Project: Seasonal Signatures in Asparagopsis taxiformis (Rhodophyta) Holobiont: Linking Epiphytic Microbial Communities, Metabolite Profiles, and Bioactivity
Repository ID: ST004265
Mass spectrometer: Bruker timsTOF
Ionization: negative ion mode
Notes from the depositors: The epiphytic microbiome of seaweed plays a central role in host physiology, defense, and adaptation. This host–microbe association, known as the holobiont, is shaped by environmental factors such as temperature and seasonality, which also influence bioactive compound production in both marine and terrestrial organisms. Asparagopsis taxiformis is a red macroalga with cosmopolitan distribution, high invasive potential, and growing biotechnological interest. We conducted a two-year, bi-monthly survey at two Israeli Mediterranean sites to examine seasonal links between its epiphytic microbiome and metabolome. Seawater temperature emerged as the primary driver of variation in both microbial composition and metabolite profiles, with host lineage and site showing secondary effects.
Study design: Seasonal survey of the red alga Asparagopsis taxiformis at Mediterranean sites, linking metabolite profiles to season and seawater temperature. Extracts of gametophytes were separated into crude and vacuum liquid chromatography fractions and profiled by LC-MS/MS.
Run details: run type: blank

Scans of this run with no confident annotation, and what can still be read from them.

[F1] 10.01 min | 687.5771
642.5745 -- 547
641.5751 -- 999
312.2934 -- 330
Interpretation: Likely inorganic or metal-containing ion. (p = 0.80)

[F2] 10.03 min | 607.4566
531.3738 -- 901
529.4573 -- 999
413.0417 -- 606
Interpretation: Tentative composition C36H63O7-. A better scan would help confirm this. Some main peaks are unassigned, so the spectrum may be mixed.

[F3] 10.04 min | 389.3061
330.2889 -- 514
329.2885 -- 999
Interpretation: Tentative composition C25H41O3-. A better scan would help confirm this. Some main peaks are unassigned, so the spectrum may be mixed.

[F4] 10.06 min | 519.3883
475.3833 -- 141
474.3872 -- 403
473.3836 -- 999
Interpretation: Composition C28H55O8-; not identified further. A better scan would help confirm this. (p = 0.95).
Peak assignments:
473.3836 C27H53O6- (CH2O2 lost)

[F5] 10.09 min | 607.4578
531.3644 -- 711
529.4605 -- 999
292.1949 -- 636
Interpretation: Tentative composition C36H63O7-. A better scan would help confirm this. Some main peaks are unassigned, so the spectrum may be mixed.

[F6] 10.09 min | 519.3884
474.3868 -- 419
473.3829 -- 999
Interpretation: Tentative composition C28H55O8-.

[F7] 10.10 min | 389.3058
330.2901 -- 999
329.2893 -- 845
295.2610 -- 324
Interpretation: Composition C25H41O3-; not identified further. A better scan would help confirm this. Some main peaks are unassigned, so the spectrum may be mixed.

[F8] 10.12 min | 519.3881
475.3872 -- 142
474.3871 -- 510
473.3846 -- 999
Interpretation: Composition C28H55O8-; not identified further. A better scan would help confirm this. (p = 0.91).
Peak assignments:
473.3846 C27H53O6- (CH2O2 lost)

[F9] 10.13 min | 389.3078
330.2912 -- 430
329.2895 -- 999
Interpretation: Composition C25H41O3-; not identified further. A better scan would help confirm this. Some main peaks are unassigned, so the spectrum may be mixed.

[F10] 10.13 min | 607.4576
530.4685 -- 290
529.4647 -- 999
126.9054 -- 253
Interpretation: Tentative composition C36H63O7-. (p = 0.56).
Peak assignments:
529.4647 C35H61O3- (CH2O4 lost)

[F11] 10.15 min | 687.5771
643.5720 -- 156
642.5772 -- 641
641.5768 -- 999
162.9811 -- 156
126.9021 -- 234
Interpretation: Tentative composition C40H79O8-. A better scan would help confirm this.

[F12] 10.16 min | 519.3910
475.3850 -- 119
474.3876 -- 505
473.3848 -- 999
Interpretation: Composition C28H55O8-; not identified further. A better scan would help confirm this. (p = 0.91).
Peak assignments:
473.3848 C27H53O6- (CH2O2 lost)

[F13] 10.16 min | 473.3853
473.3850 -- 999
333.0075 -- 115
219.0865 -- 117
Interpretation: Tentative composition C27H53O6-. Another ion of the same compound would help confirm this.

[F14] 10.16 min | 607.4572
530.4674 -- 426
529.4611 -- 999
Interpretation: Ion C36H63O7-, likely [M+HCOO]- of C35H62O5; structure open. A better scan would help confirm this. (p = 0.83).
Peak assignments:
529.4611 C35H61O3- (CH2O4 lost)

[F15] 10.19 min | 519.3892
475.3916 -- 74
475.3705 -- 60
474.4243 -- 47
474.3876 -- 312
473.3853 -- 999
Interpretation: Composition C28H55O8-; not identified further. A better scan would help confirm this. (p = 0.96).
Peak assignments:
473.3853 C27H53O6- (CH2O2 lost)

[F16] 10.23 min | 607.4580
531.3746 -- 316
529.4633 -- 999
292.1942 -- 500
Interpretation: Ion C36H63O7-, likely [M+HCOO]- of C35H62O5; structure open. A better scan would help confirm this. (p = 0.83).
Peak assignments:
529.4633 C35H61O3- (CH2O4 lost)

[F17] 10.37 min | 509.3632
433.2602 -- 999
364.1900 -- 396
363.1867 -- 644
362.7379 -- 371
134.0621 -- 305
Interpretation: Tentative composition C27H54ClO6-. Another ion of the same compound would help confirm this. Some main peaks are unassigned, so the spectrum may be mixed.

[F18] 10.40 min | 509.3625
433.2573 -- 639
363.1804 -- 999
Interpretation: Tentative composition C27H54ClO6-. Another ion of the same compound would help confirm this. Some main peaks are unassigned, so the spectrum may be mixed.

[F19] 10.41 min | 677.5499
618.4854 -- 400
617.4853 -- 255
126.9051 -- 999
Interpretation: Tentative composition C39H78ClO6-. Another ion of the same compound would help confirm this. Some main peaks are unassigned, so the spectrum may be mixed.

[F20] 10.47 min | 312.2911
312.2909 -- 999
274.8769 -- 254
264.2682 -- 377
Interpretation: Tentative composition C19H38NO2-. A better scan would help confirm this.

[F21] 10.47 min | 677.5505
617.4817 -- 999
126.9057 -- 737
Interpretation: Likely inorganic or metal-containing ion. A better scan would help confirm this. (p = 0.78)

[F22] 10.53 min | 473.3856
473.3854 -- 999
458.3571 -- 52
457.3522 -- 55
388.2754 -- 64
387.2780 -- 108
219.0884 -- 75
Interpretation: Tentative composition C27H53O6-. A better scan would help confirm this.

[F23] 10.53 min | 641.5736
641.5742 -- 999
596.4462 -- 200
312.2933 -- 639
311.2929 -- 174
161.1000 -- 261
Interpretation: Tentative composition C39H77O6-. A better scan would help confirm this.

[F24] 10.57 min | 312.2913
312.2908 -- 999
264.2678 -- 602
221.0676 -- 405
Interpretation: Composition C19H38NO2-; not identified further. A better scan would help confirm this.

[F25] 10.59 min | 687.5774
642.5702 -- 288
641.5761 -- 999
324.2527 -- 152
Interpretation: Tentative composition C40H79O8-. A better scan would help confirm this.

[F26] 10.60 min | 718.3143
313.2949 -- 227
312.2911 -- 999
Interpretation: Ranked ion formulas (unconfirmed): C40H46F2N3O5S- (100% of fragment height); C43H45FN3O4S- (100% of fragment height). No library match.

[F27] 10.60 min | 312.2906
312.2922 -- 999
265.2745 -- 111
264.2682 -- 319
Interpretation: Composition C19H38NO2-; not identified further. A better scan would help confirm this.

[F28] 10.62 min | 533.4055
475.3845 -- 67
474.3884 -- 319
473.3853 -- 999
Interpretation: Tentative composition C29H57O8-. Another ion of the same compound would help confirm this. (p = 0.72).
Peak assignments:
473.3853 C27H53O6- (C2H4O2 lost)

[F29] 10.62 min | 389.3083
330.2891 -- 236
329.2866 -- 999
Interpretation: Composition C25H41O3-; not identified further. A better scan would help confirm this.
